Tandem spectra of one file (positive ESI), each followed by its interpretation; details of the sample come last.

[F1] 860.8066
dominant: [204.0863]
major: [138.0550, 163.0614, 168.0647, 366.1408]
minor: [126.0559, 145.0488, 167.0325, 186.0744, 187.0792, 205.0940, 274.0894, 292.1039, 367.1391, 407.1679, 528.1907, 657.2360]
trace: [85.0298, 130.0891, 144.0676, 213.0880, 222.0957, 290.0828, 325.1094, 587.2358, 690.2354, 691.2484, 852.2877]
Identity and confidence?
Low-mass fragments fit 138.0550 C7H8NO2+. Retention 14 s.

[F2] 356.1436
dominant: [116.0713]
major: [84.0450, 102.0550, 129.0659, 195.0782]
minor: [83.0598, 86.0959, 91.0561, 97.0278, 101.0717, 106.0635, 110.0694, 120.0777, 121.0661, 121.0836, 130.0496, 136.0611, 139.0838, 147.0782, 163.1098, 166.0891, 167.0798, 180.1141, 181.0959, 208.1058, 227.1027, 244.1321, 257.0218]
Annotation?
Low-mass fragments fit 130.0496 C5H8NO3+, 129.0659 C5H9N2O2+, 102.0550 C4H8NO2+, 86.0959 C5H12N+, 84.0450 C4H6NO+, 83.0598 C4H7N2+. Commonly read as 86.0959 (leucine or isoleucine immonium), 84.0450 (glutamate or glutamine fragment), though other structures fit. Retention 63 s.

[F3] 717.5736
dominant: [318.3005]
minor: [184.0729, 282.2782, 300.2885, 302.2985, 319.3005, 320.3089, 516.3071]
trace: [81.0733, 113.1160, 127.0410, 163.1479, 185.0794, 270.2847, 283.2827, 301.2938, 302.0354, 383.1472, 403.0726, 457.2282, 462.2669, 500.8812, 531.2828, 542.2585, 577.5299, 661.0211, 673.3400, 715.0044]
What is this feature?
Low-mass fragments fit 163.1479 C12H19+. Retention 196 s.

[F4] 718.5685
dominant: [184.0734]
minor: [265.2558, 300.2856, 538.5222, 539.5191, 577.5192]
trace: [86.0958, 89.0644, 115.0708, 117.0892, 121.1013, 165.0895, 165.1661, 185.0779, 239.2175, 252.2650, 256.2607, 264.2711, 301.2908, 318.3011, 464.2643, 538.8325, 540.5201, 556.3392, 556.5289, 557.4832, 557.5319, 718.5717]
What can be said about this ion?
Low-mass fragments fit 121.1013 C9H13+, 86.0958 C5H12N+. Retention 436 s.

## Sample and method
Species: Mus musculus
Acquired on: impact
Genotype: ApoE knockout
Material: feces
Title: ApoE-Knockout Mice Hypoxia Antibiotics
MassIVE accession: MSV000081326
